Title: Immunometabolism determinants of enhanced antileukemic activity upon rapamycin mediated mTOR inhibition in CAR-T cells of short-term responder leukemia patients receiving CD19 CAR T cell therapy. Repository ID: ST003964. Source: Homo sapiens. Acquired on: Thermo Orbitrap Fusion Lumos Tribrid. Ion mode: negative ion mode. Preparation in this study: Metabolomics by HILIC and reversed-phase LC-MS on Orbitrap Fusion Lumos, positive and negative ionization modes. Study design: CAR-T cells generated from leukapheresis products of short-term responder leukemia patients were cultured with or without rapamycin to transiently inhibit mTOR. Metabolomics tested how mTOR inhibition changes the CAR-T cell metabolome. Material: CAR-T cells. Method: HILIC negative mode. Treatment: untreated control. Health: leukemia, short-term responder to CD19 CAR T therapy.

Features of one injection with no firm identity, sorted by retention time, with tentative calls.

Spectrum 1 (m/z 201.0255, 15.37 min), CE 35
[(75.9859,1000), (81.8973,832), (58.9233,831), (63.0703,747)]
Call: Reads as inorganic or metal-containing ion.

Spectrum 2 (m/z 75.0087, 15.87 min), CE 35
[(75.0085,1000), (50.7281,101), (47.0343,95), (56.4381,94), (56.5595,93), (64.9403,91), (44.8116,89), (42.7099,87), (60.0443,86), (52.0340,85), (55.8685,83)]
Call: The ion is C2H3O3-.

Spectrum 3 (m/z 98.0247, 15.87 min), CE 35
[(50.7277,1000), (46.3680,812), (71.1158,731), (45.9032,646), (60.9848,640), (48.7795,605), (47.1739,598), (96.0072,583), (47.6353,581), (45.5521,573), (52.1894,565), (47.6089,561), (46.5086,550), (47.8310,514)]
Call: C4H4NO2-; most likely C4H5NO2 as [M-H]-. No structure assigned. Much of the strong signal is not assigned to this ion.

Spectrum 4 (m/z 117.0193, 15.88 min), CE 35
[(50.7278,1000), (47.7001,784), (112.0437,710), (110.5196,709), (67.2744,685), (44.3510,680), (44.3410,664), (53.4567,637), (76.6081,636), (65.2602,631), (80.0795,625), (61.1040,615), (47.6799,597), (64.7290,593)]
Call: The ion is C4H5O4-. Much of the strong signal is not assigned to this ion.

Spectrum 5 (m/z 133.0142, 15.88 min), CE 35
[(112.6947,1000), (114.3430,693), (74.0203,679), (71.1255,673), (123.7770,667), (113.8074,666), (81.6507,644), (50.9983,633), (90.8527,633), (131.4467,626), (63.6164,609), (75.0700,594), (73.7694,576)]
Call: C4H5O5-; most likely C4H6O5 as [M-H]-. No structure assigned. Much of the strong signal is not assigned to this ion.

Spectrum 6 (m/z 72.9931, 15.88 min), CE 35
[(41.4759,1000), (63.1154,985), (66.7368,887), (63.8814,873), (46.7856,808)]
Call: The ion is C2HO3-. This scan alone may not settle the call. Much of the strong signal is not assigned to this ion.
